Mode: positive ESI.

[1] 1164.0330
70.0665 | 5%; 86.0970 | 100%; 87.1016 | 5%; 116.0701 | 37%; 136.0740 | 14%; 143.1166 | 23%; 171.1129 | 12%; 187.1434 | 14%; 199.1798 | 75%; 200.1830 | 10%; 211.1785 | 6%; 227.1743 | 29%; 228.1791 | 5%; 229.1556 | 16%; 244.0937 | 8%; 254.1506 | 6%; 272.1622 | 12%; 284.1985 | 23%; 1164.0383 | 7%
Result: Fragments with one fitting formula: 116.0701 C5H10NO2+, 86.0970 C5H12N+. Possible markers: 86.0970 (leucine or isoleucine immonium). RT 5.4 min.

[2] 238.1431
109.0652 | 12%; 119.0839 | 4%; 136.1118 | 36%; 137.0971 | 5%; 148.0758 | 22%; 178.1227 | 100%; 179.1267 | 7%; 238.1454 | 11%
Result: Ion C13H20NO3+, likely [M+H]+ of C13H19NO3; structure open. RT 5.5 min.
Peaks: m/z 109.0652 C7H9O+; m/z 136.1118 C9H14N+; m/z 148.0758 C9H10NO+ (loss of C4H10O2); m/z 178.1227 C11H16NO+ (loss of C2H4O2); m/z 238.1454 precursor

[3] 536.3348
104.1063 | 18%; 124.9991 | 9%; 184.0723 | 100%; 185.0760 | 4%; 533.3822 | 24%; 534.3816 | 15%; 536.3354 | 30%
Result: Likely the lipid PC 18:1 (C26H50NO8P, [M+H]+). RT 6.1 min.
Peaks: m/z 104.1063 C5H14NO+; m/z 124.9991 C2H6O4P+; m/z 184.0723 C5H15NO4P+; m/z 536.3354 precursor

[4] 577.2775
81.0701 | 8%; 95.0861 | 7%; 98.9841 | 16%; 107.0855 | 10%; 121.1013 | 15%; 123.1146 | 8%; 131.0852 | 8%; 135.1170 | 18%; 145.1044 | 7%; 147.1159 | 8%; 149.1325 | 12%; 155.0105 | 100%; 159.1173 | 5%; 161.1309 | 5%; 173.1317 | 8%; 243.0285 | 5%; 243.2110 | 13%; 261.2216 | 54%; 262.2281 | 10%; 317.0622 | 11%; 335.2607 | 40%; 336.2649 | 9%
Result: Best ion formula, uncertain: C27H46O11P+. RT 6.2 min.
Peaks: m/z 81.0701 C6H9+; m/z 95.0861 C7H11+; m/z 98.9841 H4O4P+; m/z 107.0855 C8H11+; m/z 121.1013 C9H13+; m/z 131.0852 C10H11+; m/z 135.1170 C10H15+; m/z 147.1159 C11H15+; m/z 149.1325 C11H17+; m/z 155.0105 C3H8O5P+; m/z 159.1173 C12H15+; m/z 173.1317 C13H17+; m/z 243.0285 C13H7O5+; m/z 243.2110 C18H27+; m/z 261.2216 C18H29O+; m/z 262.2281 C18H30O+•; m/z 317.0622 C9H18O10P+

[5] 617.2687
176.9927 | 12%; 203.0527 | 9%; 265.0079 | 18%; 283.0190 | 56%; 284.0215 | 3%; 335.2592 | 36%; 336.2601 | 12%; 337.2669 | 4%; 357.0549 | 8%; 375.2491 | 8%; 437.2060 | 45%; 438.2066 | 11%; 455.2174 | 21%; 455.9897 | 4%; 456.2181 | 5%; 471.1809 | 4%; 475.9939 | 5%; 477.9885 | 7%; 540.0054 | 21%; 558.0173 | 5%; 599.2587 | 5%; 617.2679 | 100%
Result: Ion C27H47NaO12P+, likely [M+Na]+ of C27H47O12P; structure open. Class: Glycerophospholipids. RT 6.2 min.
Peaks: m/z 176.9927 C3H7NaO5P+; m/z 203.0527 C6H12NaO6+; m/z 265.0079 C6H11NaO8P+; m/z 283.0190 C6H13NaO9P+; m/z 335.2592 C21H35O3+; m/z 357.0549 C9H19NaO11P+; m/z 375.2491 C21H36NaO4+; m/z 437.2060 C21H35NaO6P+; m/z 455.2174 C21H37NaO7P+; m/z 599.2587 C27H45NaO11P+ (loss of H2O); m/z 617.2679 precursor

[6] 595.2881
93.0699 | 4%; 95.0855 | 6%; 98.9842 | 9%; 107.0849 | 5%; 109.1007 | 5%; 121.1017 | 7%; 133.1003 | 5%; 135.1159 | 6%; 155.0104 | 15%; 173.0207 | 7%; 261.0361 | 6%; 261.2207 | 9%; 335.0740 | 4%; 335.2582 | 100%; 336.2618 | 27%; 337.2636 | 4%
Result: Likely the lipid LPI 18:3 (C27H47O12P, [M+H]+). RT 6.3 min.
Peaks: m/z 93.0699 C7H9+; m/z 95.0855 C7H11+; m/z 98.9842 H4O4P+; m/z 107.0849 C8H11+; m/z 109.1007 C8H13+; m/z 121.1017 C9H13+; m/z 133.1003 C10H13+; m/z 135.1159 C10H15+; m/z 155.0104 C3H8O5P+; m/z 173.0207 C3H10O6P+; m/z 261.0361 C6H14O9P+; m/z 261.2207 C18H29O+; m/z 335.0740 C9H20O11P+; m/z 335.2582 C21H35O3+

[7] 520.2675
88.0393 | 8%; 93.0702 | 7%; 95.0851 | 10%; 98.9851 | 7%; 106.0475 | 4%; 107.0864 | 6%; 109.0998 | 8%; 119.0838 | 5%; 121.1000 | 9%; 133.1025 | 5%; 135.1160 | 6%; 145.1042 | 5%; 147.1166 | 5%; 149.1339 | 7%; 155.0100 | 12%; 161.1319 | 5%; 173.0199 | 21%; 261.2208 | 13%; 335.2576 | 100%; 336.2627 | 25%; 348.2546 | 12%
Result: Likely the lipid LPS 18:3 (C24H42NO9P, [M+H]+). RT 6.3 min.
Peaks: m/z 88.0393 C3H6NO2+; m/z 93.0702 C7H9+; m/z 95.0851 C7H11+; m/z 135.1160 C10H15+; m/z 147.1166 C11H15+; m/z 155.0100 C3H8O5P+; m/z 161.1319 C12H17+; m/z 173.0199 C3H10O6P+; m/z 261.2208 C18H29O+; m/z 335.2576 C21H35O3+; m/z 348.2546 C21H34NO3+

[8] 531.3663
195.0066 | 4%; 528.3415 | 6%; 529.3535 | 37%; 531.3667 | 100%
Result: Best ion formula, uncertain: C30H52NaO6+. A better scan would help confirm this. RT 6.4 min.

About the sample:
Source given for the study: food metagenome
Instrument: maXis
Preparation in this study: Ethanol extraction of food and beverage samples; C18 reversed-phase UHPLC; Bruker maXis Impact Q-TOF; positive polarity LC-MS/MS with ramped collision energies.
Material: food and beverage
Extract: ethanol
Method: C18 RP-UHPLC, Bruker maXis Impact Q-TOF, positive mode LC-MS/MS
Title: Global Foodomics dataset 3500
